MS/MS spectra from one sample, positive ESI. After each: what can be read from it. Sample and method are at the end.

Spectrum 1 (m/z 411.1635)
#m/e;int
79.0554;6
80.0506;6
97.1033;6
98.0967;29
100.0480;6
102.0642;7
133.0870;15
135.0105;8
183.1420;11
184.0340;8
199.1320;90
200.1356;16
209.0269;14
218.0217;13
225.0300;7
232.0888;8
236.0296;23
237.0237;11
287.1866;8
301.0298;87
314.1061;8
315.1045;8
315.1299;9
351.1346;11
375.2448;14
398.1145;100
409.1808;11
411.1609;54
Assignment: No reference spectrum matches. No confident formula. Small ions: 98.0967 C6H12N+. tR 4.0 min.

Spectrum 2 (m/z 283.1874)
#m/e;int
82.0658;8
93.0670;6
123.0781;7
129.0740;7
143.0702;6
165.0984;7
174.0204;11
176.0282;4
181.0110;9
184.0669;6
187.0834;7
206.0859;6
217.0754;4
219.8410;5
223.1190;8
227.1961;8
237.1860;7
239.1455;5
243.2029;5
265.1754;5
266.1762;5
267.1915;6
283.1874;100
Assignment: Composition C14H28NaO4+; not identified further. This ion alone may not settle the call. tR 4.8 min.

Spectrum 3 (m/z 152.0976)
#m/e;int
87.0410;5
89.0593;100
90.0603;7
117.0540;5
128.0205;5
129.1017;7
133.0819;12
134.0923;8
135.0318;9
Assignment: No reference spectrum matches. No confident formula. tR 0.9 min.

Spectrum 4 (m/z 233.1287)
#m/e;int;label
90.0546;20;C3H8NO2+
102.0547;100;C4H8NO2+
103.0615;5;
103.9270;5;
118.0646;15;C8H8N+
120.0122;5;
133.0849;5;
143.0711;7;
144.0809;8;C10H10N+ (C3H7NO2 lost)
146.0609;6;C9H8NO+ (C4H9NO lost)
147.0674;9;
168.0493;6;
171.0578;6;
186.1124;5;
188.0338;7;
188.0706;73;C11H10NO2+ (C2H7N lost)
188.1169;6;
190.0748;6;
196.1004;6;
198.1132;14;
204.9689;7;
206.0913;7;
207.0574;10;
207.1418;5;
211.0471;9;
211.0972;8;
216.1081;5;
218.1511;5;
Assignment: Likely formula C13H16N2O2 ([M+H]+, ion C13H17N2O2+). Class: Indoles and derivatives. tR 2.3 min.

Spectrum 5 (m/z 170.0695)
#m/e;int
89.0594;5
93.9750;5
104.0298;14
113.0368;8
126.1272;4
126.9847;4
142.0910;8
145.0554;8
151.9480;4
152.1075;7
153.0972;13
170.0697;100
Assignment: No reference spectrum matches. No confident formula. Small ions: 89.0594 C4H9O2+. Commonly read as 89.0594 (polyethylene glycol unit), though other structures fit. tR 0.9 min.

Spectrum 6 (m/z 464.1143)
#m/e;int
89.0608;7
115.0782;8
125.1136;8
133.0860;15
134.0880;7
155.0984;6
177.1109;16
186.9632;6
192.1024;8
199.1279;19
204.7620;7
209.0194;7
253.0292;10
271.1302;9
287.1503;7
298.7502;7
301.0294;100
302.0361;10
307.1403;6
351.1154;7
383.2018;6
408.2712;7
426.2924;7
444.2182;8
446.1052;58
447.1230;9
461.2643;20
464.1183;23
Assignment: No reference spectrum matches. No confident formula. Losses from the precursor: H2O to 446.1052. Small ions: 133.0860 C6H13O3+. tR 4.1 min.

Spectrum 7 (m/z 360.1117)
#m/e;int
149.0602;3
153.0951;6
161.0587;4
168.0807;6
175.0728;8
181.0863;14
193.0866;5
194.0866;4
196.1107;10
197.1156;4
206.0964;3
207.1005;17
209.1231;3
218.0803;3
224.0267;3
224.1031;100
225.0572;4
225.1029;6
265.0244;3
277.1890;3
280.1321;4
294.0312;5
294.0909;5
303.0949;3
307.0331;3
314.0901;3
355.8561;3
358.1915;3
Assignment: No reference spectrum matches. No confident formula. tR 2.1 min.

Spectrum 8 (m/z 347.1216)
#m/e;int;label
112.0747;5;C6H10NO+
127.0216;2;
136.0153;6;
143.0296;2;
155.0117;4;
171.0261;8;C5H6F3O3+
219.0264;100;C9H6F3O3+
220.0291;12;
246.0951;3;
329.1103;74;C15H16F3N2O3+ (H2O lost)
330.1141;8;
347.1214;83;C15H18F3N2O4+ precursor
Assignment: Tentatively meta-O-Dealkylated flecainide lactam, O=C1CCCC(CNC(=O)c2cc(O)ccc2OCC(F)(F)F)N1 (C15H17F3N2O4, [M+H]+). Class: Benzene and substituted derivatives. tR 3.4 min.
Ranked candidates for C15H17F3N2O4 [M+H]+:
  meta-O-Dealkylated flecainide lactam, O=C1CCCC(CNC(=O)c2cc(O)ccc2OCC(F)(F)F)N1 0.70
  other 0.30

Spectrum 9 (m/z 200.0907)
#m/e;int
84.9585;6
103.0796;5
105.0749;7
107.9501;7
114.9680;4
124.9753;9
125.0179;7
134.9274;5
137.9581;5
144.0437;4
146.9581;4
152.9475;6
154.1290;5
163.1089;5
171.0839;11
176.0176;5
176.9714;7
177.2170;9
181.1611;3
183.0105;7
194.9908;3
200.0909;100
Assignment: Ion formula probably C9H14NO4+. This ion alone may not settle the call. tR 0.6 min.

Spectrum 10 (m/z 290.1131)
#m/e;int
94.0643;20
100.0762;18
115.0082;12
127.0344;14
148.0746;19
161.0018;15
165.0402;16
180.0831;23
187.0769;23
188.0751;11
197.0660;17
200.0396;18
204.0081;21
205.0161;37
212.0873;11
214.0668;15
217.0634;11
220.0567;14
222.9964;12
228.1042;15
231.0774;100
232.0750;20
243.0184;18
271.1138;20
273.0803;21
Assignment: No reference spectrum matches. No confident formula. Small ions: 100.0762 C5H10NO+, 94.0643 C6H8N+. tR 2.2 min.

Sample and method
Organism or sample type: Homo sapiens
Mass spectrometer: maXis impact HD
Study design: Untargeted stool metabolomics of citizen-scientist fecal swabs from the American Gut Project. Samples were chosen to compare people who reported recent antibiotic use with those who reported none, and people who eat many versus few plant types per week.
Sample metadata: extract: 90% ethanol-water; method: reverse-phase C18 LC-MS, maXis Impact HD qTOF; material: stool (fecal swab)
Data set: American Gut Phase 1 - Metabolomics
MassIVE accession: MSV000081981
